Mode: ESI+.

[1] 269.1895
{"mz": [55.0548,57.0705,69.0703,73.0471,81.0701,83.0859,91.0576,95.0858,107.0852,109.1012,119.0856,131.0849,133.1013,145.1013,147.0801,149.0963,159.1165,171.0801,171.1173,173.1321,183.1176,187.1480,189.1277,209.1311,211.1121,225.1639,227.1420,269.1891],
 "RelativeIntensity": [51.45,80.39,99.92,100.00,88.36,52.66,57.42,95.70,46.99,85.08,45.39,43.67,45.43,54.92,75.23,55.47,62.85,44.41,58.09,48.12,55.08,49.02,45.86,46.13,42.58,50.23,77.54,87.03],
 "ann": ["C4H7+","C4H9+","C5H9+","","C6H9+","C6H11+","","C7H11+","C8H11+","C8H13+","C9H11+","","","","","","","C12H11O+ (loss of C7H14)","","","C14H15+ (loss of C5H10O)","C14H19+ (loss of C5H6O)","C13H17O+ (loss of C6H8)","","C15H15O+ (loss of C4H10)","C17H21+ (loss of C2H4O)","","precursor"]}
Assignment: Best ion formula, uncertain: C19H25O+. Estimated probability 0.79. tR 0.4 min.

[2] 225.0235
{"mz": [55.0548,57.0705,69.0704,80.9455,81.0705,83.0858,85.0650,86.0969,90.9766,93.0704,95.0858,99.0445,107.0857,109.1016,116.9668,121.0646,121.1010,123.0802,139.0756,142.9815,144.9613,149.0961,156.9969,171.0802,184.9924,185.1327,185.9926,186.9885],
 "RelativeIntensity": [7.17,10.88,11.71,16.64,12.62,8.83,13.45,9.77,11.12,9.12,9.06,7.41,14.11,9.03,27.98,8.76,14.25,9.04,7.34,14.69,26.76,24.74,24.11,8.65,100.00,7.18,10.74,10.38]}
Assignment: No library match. No confident formula. Small ions: 99.0445 C5H7O2+. tR 0.7 min.

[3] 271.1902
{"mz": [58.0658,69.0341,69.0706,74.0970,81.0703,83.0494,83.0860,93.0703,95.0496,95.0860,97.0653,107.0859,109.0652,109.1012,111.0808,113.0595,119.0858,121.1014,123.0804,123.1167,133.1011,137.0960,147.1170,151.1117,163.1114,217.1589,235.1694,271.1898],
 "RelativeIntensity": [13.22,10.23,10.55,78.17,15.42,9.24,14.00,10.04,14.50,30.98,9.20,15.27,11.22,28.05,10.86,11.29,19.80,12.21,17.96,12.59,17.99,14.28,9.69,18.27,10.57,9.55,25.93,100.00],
 "ann": ["","C4H5O+","C5H9+","","C6H9+","C5H7O+","C6H11+","C7H9+","C6H7O+","C7H11+","C6H9O+","C8H11+","C7H9O+","C8H13+","C7H11O+","C6H9O2+","C9H11+","","C8H11O+","","","C9H13O+","","C10H15O+","","C15H21O+ (loss of 3 H2O)","C15H23O2+ (loss of 2 H2O)","precursor"]}
Assignment: C15H27O4+; most likely C15H26O4 as [M+H]+. No structure assigned. Estimated probability 0.78. tR 0.8 min.

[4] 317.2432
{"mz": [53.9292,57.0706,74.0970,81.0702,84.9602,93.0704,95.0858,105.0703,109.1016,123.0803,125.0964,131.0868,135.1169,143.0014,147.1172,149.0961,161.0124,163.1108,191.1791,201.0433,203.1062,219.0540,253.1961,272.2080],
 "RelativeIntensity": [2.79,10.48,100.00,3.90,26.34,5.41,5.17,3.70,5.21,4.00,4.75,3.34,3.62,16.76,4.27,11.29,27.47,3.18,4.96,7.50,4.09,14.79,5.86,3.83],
 "ann": ["","C4H9+","C4H12N+","","","C7H9+","C7H11+","","C8H13+","","C8H13O+","","","","","","","","C14H23+","","","","",""]}
Assignment: Best ion formula, uncertain: C16H33N2O4+. This ion alone may not settle the call. Estimated probability 0.79. tR 0.8 min.

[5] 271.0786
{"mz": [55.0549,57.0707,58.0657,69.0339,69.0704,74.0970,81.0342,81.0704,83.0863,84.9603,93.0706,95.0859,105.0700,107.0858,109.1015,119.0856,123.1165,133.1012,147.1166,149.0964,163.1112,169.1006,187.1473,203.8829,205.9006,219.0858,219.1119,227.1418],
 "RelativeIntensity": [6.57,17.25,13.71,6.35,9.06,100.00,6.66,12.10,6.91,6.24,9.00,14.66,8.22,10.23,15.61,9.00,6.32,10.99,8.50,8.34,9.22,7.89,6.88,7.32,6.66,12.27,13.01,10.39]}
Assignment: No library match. No confident formula. Small ions: 119.0856 C9H11+, 107.0858 C8H11+, 105.0700 C8H9+, 81.0704 C6H9+, 69.0704 C5H9+, 69.0339 C4H5O+. tR 0.8 min.

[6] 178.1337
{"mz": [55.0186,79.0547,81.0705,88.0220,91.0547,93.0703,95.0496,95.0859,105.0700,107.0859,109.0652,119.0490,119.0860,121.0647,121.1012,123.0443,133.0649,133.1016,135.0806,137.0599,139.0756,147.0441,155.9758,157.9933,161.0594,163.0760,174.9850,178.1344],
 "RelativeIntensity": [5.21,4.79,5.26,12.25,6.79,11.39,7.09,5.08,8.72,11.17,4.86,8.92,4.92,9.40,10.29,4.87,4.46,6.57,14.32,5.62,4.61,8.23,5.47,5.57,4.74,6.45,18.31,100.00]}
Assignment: Best ion formula, uncertain: C10H16N3+. The call may need more than this one scan. tR 1.2 min.

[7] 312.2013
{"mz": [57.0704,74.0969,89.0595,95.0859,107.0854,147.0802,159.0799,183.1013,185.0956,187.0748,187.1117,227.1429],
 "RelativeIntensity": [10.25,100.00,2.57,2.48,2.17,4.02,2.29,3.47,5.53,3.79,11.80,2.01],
 "ann": ["C4H9+","","","","","","","","","","",""]}
Assignment: Best ion formula, uncertain: C13H30NO7+. The call may need more than this one scan. Estimated probability 0.74. tR 1.5 min.

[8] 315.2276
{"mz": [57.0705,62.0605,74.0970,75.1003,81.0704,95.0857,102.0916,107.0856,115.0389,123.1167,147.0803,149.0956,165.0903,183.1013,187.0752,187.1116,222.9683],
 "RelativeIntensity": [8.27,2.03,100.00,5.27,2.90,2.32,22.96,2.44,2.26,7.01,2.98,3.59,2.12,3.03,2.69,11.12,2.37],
 "ann": ["C4H9+","","C4H12N+","","","","C5H12NO+","","","","","","","","","C13H15O+",""]}
Assignment: Best ion formula, uncertain: C16H31N2O4+. This ion alone may not settle the call. Estimated probability 0.78. tR 1.6 min.

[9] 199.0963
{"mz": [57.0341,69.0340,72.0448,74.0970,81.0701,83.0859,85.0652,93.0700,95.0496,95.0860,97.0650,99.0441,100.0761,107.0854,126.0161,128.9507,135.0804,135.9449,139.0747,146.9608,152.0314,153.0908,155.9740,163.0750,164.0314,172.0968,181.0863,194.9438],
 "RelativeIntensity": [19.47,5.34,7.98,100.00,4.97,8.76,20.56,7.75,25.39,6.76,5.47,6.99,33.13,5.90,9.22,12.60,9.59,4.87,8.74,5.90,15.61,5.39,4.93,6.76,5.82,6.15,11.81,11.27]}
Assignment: Composition C10H15O4+; not identified further. Some main peaks are unassigned, so the spectrum may be mixed. tR 1.9 min.

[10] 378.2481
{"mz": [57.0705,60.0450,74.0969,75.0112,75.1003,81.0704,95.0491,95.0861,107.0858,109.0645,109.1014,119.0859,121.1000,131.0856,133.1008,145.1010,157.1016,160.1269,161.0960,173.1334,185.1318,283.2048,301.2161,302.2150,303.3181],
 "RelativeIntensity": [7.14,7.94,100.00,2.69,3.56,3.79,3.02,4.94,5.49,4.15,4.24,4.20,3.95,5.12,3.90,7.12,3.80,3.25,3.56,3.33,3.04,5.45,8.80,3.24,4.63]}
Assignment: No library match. Candidate ion formulas, none certain: C18H36NO7+ (score 0.50, explains 60%). Small ions: 107.0858 C8H11+, 74.0969 C4H12N+. tR 2.1 min.

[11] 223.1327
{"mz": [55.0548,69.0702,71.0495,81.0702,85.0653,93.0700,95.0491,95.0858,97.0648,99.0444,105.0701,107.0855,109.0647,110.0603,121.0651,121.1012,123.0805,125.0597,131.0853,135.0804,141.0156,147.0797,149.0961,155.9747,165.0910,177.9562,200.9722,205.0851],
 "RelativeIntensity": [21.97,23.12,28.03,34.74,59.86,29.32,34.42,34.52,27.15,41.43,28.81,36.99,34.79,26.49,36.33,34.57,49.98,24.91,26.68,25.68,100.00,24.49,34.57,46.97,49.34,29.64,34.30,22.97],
 "ann": ["C4H7+","C5H9+","C4H7O+","C6H9+","C5H9O+","C7H9+","C6H7O+","C7H11+","C6H9O+","C5H7O2+","C8H9+","C8H11+","C7H9O+","","C8H9O+","","C8H11O+","C7H9O2+ (loss of C6H10O)","","C9H11O+ (loss of C4H8O2)","","","","","C10H13O2+ (loss of C3H6O)","","",""]}
Assignment: C13H19O3+; most likely C13H18O3 as [M+H]+. No structure assigned. Estimated probability 0.84. tR 2.2 min.

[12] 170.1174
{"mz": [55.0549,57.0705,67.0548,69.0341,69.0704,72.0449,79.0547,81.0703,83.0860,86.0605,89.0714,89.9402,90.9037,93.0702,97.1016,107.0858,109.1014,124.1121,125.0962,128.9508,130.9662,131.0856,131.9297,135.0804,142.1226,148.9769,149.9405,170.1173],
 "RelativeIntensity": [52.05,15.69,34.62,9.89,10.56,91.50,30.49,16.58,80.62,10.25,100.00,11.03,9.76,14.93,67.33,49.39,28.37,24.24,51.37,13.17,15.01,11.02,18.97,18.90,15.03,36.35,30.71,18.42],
 "ann": ["C4H7+","C4H9+","C5H7+","C4H5O+","C5H9+","C3H6NO+ (loss of C6H10O)","C6H7+ (loss of C3H9NO2)","C6H9+ (loss of C3H7NO2)","C6H11+ (loss of C3H5NO2)","C4H8NO+ (loss of C5H8O)","","","","C7H9+ (loss of C2H7NO2)","C7H13+ (loss of C2H3NO2)","C8H11+ (loss of CH5NO2)","C8H13+ (loss of CH3NO2)","C8H14N+ (loss of CH2O2)","C8H13O+ (loss of CH3NO)","","","","","C9H11O+ (loss of H2O + NH3)","C8H16NO+ (loss of CO)","","","precursor"]}
Assignment: Composition C9H16NO2+; not identified further. Estimated probability 1.00. tR 2.3 min.

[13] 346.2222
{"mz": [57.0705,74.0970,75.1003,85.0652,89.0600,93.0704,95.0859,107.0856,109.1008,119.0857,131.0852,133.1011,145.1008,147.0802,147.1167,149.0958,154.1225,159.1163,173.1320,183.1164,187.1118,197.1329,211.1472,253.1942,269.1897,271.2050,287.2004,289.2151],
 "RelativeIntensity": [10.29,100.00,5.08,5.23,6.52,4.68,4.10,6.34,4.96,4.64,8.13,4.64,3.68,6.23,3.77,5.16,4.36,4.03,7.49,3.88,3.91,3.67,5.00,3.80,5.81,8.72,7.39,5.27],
 "ann": ["C4H9+","","","C5H9O+","C4H9O2+","C7H9+","C7H11+","C8H11+","C8H13+","C9H11+","","","","","","","C9H16NO+","","","","","","","","","","",""]}
Assignment: Composition C17H32NO6+; not identified further. A better scan would help confirm this. Estimated probability 0.93. tR 2.4 min.

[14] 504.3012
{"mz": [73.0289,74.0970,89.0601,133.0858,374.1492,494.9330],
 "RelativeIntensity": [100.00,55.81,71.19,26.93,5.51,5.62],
 "ann": ["C3H5O2+","","C4H9O2+","","",""]}
Assignment: Composition C21H46NO12+; not identified further. Likely class: Carboxylic acids and derivatives. A better scan would help confirm this. Estimated probability 0.95. tR 2.4 min.

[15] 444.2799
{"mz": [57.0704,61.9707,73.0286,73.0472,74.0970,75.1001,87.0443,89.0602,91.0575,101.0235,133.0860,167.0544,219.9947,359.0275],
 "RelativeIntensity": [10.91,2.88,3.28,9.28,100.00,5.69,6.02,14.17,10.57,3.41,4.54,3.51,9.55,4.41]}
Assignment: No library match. No confident formula. Small ions: 89.0602 C4H9O2+, 87.0443 C4H7O2+, 57.0704 C4H9+. tR 2.5 min.

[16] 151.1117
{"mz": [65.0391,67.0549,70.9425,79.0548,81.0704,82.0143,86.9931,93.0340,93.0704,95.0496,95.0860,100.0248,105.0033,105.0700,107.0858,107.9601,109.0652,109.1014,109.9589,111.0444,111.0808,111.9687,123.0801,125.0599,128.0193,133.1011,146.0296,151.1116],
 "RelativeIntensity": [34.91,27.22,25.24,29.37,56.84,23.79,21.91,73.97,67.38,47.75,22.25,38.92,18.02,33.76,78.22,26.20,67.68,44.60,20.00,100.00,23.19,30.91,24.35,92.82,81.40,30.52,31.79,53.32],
 "ann": ["C5H5+ (loss of C5H10O)","C5H7+ (loss of C5H8O)","","C6H7+ (loss of C4H8O)","C6H9+ (loss of C4H6O)","","","C6H5O+ (loss of C4H10)","C7H9+ (loss of C3H6O)","C6H7O+ (loss of C4H8)","C7H11+ (loss of C3H4O)","","","C8H9+ (loss of C2H6O)","C8H11+ (loss of C2H4O)","","C7H9O+ (loss of C3H6)","C8H13+ (loss of C2H2O)","","","C7H11O+ (loss of C3H4)","","C8H11O+ (loss of C2H4)","","","","","precursor"]}
Assignment: Composition C10H15O+; not identified further. Estimated probability 1.00. tR 2.8 min.

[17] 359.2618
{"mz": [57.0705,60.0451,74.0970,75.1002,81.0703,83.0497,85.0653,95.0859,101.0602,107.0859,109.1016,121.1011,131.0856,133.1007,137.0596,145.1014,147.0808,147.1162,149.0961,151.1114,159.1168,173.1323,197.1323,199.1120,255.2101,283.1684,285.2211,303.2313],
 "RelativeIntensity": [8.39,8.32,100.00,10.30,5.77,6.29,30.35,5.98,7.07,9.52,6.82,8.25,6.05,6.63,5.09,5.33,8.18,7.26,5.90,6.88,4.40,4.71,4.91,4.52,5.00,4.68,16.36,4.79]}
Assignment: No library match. No confident formula. Small ions: 109.1016 C8H13+, 107.0859 C8H11+, 101.0602 C5H9O2+, 95.0859 C7H11+, 85.0653 C5H9O+, 83.0497 C5H7O+, 81.0703 C6H9+, 74.0970 C4H12N+. tR 3.0 min.

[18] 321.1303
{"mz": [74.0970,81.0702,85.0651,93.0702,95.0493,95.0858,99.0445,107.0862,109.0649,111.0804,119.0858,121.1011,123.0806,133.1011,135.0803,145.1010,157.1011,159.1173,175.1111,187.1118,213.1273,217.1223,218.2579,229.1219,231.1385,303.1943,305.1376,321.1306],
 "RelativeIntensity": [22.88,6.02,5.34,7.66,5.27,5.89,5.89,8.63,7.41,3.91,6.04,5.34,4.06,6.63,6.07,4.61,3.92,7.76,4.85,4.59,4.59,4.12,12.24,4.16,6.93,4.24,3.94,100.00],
 "ann": ["","C6H9+","C5H9O+","C7H9+","C6H7O+","C7H11+","C5H7O2+","C8H11+","C7H9O+","C7H11O+","C9H11+","","C8H11O+","","C9H11O+","","","","C12H15O+","C13H15O+","","C14H17O2+","","C15H17O2+ (loss of H5NaO4)","","","","precursor"]}
Assignment: C15H22NaO6+; most likely C15H22O6 as [M+Na]+. No structure assigned. A better scan would help confirm this. Estimated probability 0.91. tR 3.1 min.

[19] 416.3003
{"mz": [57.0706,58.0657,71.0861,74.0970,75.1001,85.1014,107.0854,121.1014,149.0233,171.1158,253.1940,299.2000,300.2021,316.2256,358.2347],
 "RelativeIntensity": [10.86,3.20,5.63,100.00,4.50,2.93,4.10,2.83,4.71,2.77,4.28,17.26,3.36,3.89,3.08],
 "ann": ["C4H9+","","C5H11+","","","","C8H11+","","C8H5O3+","","","C20H27O2+","","",""]}
Assignment: Best ion formula, uncertain: C22H42NO6+. Estimated probability 0.65. tR 3.1 min.

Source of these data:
Source given for the study: environmental samples
Instrument: Q Exactive HF
Preparation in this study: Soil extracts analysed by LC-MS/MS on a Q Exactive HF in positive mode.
Method: positive mode LC-MS/MS, Q Exactive HF
Setting: forest
Material: forest soil
Title: Tuebingen Forest Soil Meta-Metabolome
Keywords: Soil, Meta-Metabolome
MassIVE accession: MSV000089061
